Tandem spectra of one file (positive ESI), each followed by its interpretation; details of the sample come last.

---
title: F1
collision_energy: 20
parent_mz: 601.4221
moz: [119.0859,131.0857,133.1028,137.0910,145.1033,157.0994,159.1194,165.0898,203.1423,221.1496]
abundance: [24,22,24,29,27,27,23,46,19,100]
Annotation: Composition C40H57O4+; not identified further. This scan alone may not settle the call. tR 2.8 min.
Fragment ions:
203.1423 C14H19O+
165.0898 C10H13O2+
157.0994 C12H13+
133.1028 C10H13+
131.0857 C10H11+
119.0859 C9H11+

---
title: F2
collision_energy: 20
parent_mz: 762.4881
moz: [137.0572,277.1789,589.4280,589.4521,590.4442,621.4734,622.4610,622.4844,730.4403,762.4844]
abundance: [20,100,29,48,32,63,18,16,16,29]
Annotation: Tentatively the lipid PE 34:3;O3 (C39H72NO11P, [M+H]+). tR 2.8 min.
Fragment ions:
762.4844 C39H73NO11P+ (precursor)
621.4734 C37H65O7+ (loss of C2H8NO4P)
590.4442 C35H60NO6+ (loss of C4H13O5P)
589.4521 C36H61O6+ (loss of C3H12NO5P)
277.1789 C17H25O3+

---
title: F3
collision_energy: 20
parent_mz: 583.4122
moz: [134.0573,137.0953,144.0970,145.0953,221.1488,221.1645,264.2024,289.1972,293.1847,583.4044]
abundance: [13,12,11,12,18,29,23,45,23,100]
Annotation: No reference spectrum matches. Formula: undetermined. Low-mass fragments fit 145.0953 C6H13N2O2+. tR 2.7 min.

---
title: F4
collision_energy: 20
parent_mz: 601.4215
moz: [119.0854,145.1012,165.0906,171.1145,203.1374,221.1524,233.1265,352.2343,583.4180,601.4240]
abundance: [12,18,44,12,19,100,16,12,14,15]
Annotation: Best ion formula, uncertain: C40H57O4+. tR 2.8 min.
Fragment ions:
601.4240 C40H57O4+ (precursor)
583.4180 C40H55O3+ (loss of H2O)
221.1524 C14H21O2+
165.0906 C10H13O2+
145.1012 C11H13+
119.0854 C9H11+

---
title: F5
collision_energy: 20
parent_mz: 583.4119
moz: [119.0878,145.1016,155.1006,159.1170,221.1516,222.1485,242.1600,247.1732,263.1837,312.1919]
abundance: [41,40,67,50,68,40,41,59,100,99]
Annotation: Composition C40H55O3+; not identified further. Another ion of the same compound would help confirm this. Some main peaks are unassigned, so the spectrum may be mixed. tR 2.6 min.

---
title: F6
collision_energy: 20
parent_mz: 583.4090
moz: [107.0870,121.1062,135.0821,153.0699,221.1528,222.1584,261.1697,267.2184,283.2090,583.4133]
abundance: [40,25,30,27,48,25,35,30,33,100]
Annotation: Best ion formula, uncertain: C40H55O3+. This scan alone may not settle the call. tR 2.9 min.
Fragment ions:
583.4133 C40H55O3+ (precursor)
283.2090 C20H27O+
221.1528 C14H21O2+
153.0699 C12H9+
135.0821 C9H11O+
107.0870 C8H11+

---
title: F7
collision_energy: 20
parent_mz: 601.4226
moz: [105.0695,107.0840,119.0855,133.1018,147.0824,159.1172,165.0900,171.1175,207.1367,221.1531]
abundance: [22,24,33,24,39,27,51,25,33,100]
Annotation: Composition C40H57O4+; not identified further. Class: Prenol lipids. This scan alone may not settle the call. tR 2.7 min.
Fragment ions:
221.1531 C14H21O2+
207.1367 C13H19O2+
171.1175 C13H15+
165.0900 C10H13O2+
159.1172 C12H15+
147.0824 C10H11O+
133.1018 C10H13+
119.0855 C9H11+
107.0840 C8H11+
105.0695 C8H9+

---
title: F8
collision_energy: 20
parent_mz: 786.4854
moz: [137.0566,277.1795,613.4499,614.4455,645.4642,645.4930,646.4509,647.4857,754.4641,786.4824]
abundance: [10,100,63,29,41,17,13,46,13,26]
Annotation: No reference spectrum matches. Formula: undetermined. Precursor loses CH4O to 754.4641, C2H8NO4P to 645.4642. tR 2.6 min.

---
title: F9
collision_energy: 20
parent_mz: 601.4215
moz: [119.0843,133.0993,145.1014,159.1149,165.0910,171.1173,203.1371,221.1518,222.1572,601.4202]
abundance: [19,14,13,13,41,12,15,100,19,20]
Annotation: Best ion formula, uncertain: C40H57O4+. tR 2.8 min.
Fragment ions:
601.4202 C40H57O4+ (precursor)
221.1518 C14H21O2+
171.1173 C13H15+
165.0910 C10H13O2+
145.1014 C11H13+
133.0993 C10H13+
119.0843 C9H11+

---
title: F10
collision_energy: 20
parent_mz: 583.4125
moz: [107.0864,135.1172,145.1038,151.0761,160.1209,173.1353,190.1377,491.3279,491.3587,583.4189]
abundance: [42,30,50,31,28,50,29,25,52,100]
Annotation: Best ion formula, uncertain: C40H55O3+. Some main peaks are unassigned, so the spectrum may be mixed. tR 2.7 min.

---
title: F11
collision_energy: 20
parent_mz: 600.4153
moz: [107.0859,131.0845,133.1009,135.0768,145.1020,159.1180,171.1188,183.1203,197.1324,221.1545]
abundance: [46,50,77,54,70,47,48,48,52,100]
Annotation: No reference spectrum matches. Formula: undetermined. tR 2.6 min.

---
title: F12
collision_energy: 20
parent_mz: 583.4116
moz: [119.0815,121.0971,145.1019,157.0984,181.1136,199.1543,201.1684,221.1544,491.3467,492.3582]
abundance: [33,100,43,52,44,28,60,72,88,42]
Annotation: Best ion formula, uncertain: C40H55O3+. tR 2.7 min.

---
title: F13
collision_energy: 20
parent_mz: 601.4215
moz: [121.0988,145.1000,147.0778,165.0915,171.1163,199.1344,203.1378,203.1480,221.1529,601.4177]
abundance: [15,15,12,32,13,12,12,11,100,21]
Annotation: Best ion formula, uncertain: C40H57O4+. tR 2.8 min.
Fragment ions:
221.1529 C14H21O2+
199.1344 C11H19O3+
171.1163 C13H15+
165.0915 C10H13O2+
145.1000 C11H13+

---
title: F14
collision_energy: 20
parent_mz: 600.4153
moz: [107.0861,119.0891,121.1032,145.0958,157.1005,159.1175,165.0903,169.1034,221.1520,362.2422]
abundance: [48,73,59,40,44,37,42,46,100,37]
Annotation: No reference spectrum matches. Formula: undetermined. Low-mass fragments fit 145.0958 C6H13N2O2+, 107.0861 C8H11+. tR 2.6 min.

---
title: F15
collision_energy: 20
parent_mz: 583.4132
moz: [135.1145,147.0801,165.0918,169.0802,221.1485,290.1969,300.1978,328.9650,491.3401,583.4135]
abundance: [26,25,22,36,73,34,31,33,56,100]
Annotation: Best ion formula, uncertain: C40H55O3+. This scan alone may not settle the call. Some main peaks are unassigned, so the spectrum may be mixed. tR 2.8 min.

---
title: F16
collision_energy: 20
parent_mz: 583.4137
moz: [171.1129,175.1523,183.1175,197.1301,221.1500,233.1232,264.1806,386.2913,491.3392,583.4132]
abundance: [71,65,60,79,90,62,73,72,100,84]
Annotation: Best ion formula, uncertain: C40H55O3+. This scan alone may not settle the call. Some main peaks are unassigned, so the spectrum may be mixed. tR 2.8 min.

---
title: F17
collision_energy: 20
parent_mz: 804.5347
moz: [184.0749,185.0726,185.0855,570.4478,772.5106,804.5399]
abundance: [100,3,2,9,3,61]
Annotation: Best ion formula, uncertain: C42H79NO11P+. This scan alone may not settle the call. tR 2.8 min.
Fragment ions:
804.5399 C42H79NO11P+ (precursor)
570.4478 C29H65NO7P+

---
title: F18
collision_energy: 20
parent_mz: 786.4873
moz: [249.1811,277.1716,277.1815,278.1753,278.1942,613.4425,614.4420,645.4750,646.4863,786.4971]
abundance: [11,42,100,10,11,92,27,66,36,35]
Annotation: Best ion formula, uncertain: C41H73NO11P+. tR 2.6 min.
Fragment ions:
786.4971 C41H73NO11P+ (precursor)
645.4750 C39H65O7+ (loss of C2H8NO4P)
278.1942 C13H28NO5+
277.1815 C17H25O3+
Chance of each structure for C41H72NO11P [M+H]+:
0.06 CCCCCC=CCC=CCCCCCCCC(=O)OC(COC(=O)CC=CCC1C(O)CC(O)C1C=CC(O)CCCCC)COP(=O)(O)OCCN
0.04 CCCCCCC=CCCCCCCCC(=O)OCC(COP(=O)(O)OCCN)OC(=O)CCCC=CCC1C(O)CC(=O)C1C=CC(O)CCCCC
0.04 CCCCCC=CCC=CCCCCCCCC(=O)OCC(COP(=O)(O)OCCN)OC(=O)CC=CCC1C(O)CC(O)C1C=CC(O)CCCCC
0.04 CCC=CCC(O)C=CC1C2CC(OO2)C1CC=CCCCC(=O)OC(COC(=O)CCCCCCCCCCCCCCC)COP(=O)(O)OCCN
0.82 not listed

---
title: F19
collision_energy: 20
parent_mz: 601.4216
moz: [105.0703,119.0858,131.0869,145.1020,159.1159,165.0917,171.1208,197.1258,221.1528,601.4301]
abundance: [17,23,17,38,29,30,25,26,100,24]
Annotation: Best ion formula, uncertain: C40H57O4+. Class: Prenol lipids. tR 2.7 min.
Fragment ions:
601.4301 C40H57O4+ (precursor)
221.1528 C14H21O2+
165.0917 C10H13O2+
159.1159 C12H15+
145.1020 C11H13+
131.0869 C10H11+
119.0858 C9H11+
105.0703 C8H9+

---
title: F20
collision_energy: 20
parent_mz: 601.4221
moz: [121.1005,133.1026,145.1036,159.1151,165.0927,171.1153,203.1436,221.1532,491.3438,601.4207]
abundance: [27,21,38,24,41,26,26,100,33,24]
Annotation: Composition C40H57O4+; not identified further. This scan alone may not settle the call. tR 2.8 min.
Fragment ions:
601.4207 C40H57O4+ (precursor)
221.1532 C14H21O2+
203.1436 C14H19O+
171.1153 C13H15+
165.0927 C10H13O2+
159.1151 C12H15+
133.1026 C10H13+
Chance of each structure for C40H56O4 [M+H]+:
0.18 9'-cis-neoxanthin, CC(C=C=C1C(C)(C)CC(O)CC1(C)O)=CC=CC(C)=CC=CC=C(C)C=CC=C(C)C=CC12OC1(C)CC(O)CC2(C)C
0.03 beta-Carotene-3,4,3'4'-tetrol, CC(C=CC=C(C)C=CC1=C(C)C(O)C(O)CC1(C)C)=CC=CC=C(C)C=CC=C(C)C=CC1=C(C)C(O)C(O)CC1(C)C
0.03 luteoxanthin, CC(C=CC=C(C)C=CC12OC1(C)CC(O)CC2(C)C)=CC=CC=C(C)C=CC=C(C)C1C=C2C(C)(C)CC(O)CC2(C)O1
0.76 not listed

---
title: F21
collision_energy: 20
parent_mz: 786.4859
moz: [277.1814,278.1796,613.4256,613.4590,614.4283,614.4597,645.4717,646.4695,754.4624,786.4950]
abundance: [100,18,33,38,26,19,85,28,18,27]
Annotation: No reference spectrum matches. Formula: undetermined. Precursor loses CH4O to 754.4624, C2H8NO4P to 645.4717. tR 2.6 min.

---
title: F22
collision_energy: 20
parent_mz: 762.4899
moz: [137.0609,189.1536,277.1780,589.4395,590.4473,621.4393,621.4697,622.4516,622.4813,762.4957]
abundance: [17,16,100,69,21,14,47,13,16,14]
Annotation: Tentatively the lipid PE 34:3;O3 (C39H72NO11P, [M+H]+). tR 2.8 min.
Fragment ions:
762.4957 C39H73NO11P+ (precursor)
622.4813 C33H69NO7P+ (loss of C6H4O4)
621.4697 C37H65O7+ (loss of C2H8NO4P)
621.4393 C36H61O8+ (loss of C3H12NO3P)
277.1780 C17H25O3+
137.0609 C8H9O2+

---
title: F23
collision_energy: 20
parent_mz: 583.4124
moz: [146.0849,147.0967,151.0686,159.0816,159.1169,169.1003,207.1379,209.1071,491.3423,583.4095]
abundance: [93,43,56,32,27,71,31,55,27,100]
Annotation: Best ion formula, uncertain: C40H55O3+. This scan alone may not settle the call. Some main peaks are unassigned, so the spectrum may be mixed. tR 2.7 min.

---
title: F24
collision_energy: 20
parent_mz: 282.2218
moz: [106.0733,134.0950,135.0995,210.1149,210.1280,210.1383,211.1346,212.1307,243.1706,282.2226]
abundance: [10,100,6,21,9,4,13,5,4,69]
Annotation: Tentatively DBDPA, CC(C)(C)c1ccc(Nc2ccc(C(C)(C)C)cc2)cc1 or a related isomer (C20H27N, [M+H]+). tR 2.7 min.
Fragment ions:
282.2226 C20H28N+ (precursor)
210.1280 C15H16N+ (loss of C5H12)
134.0950 C9H12N+ (loss of C11H16)
Chance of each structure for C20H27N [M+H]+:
0.44 DBDPA, CC(C)(C)c1ccc(Nc2ccc(C(C)(C)C)cc2)cc1
0.15 N-phenyl-4-(2,4,4-trimethylpentan-2-yl)aniline, CC(C)(C)CC(C)(C)c1ccc(Nc2ccccc2)cc1
0.03 N-(3,4-diethylphenyl)-3,4-diethylaniline, CCc1ccc(Nc2ccc(CC)c(CC)c2)cc1CC
0.38 not listed

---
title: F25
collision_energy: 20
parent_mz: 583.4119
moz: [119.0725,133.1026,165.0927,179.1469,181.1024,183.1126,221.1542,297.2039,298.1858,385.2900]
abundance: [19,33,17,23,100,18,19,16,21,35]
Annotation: Composition C40H55O3+; not identified further. Another ion of the same compound would help confirm this. tR 2.6 min.

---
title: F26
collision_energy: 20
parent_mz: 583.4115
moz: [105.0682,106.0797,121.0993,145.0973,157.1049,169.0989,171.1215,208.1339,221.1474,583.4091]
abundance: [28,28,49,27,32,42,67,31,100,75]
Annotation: Composition C40H55O3+; not identified further. Another ion of the same compound would help confirm this. Some main peaks are unassigned, so the spectrum may be mixed. tR 2.6 min.

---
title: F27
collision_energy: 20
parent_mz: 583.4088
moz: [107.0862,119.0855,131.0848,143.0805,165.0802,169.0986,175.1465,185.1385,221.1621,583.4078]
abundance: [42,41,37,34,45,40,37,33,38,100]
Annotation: Composition C40H55O3+; not identified further. Another ion of the same compound would help confirm this. tR 2.7 min.

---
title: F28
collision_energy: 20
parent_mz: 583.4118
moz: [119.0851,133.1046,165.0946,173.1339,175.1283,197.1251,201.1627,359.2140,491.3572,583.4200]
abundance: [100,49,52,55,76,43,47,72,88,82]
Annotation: Best ion formula, uncertain: C40H55O3+. This scan alone may not settle the call. Some main peaks are unassigned, so the spectrum may be mixed. tR 2.9 min.

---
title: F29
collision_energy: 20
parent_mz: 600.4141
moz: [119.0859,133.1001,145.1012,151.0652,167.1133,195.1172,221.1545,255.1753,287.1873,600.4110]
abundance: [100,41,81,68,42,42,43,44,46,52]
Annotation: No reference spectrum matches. Formula: undetermined. tR 2.6 min.

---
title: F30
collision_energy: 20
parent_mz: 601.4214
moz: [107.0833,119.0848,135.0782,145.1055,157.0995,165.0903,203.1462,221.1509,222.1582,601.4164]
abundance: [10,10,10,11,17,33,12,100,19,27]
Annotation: Best ion formula, uncertain: C40H57O4+. Some main peaks are unassigned, so the spectrum may be mixed. tR 2.8 min.

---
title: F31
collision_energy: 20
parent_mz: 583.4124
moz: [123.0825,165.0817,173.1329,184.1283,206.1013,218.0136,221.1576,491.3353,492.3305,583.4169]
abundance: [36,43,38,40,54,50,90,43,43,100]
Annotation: Best ion formula, uncertain: C40H55O3+. Another ion of the same compound would help confirm this. Some main peaks are unassigned, so the spectrum may be mixed. tR 2.7 min.

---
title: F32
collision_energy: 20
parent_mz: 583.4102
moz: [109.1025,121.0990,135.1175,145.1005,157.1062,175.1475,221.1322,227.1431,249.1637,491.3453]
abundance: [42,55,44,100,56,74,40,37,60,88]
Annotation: Best ion formula, uncertain: C40H55O3+. tR 2.9 min.

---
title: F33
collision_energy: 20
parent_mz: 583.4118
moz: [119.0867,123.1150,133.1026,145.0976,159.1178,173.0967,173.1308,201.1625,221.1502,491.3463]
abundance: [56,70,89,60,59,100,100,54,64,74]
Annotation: Best ion formula, uncertain: C40H55O3+. tR 2.9 min.
Fragment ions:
491.3463 C33H47O3+ (loss of C7H8)
201.1625 C15H21+
173.1308 C13H17+
173.0967 C12H13O+
159.1178 C12H15+
133.1026 C10H13+
123.1150 C9H15+
119.0867 C9H11+

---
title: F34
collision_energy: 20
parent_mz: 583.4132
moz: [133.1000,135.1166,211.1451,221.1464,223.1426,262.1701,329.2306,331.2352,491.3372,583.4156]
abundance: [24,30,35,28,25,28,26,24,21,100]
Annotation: Best ion formula, uncertain: C40H55O3+. This scan alone may not settle the call. Some main peaks are unassigned, so the spectrum may be mixed. tR 2.8 min.

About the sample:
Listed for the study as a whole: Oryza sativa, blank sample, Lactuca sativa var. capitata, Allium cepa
MS platform: Waters Xevo G2 Q-Tof
Sample metadata: organism: Allium tuberosum; tissue: leaf, stem; growth med: soil (promix and vermiculite)
Data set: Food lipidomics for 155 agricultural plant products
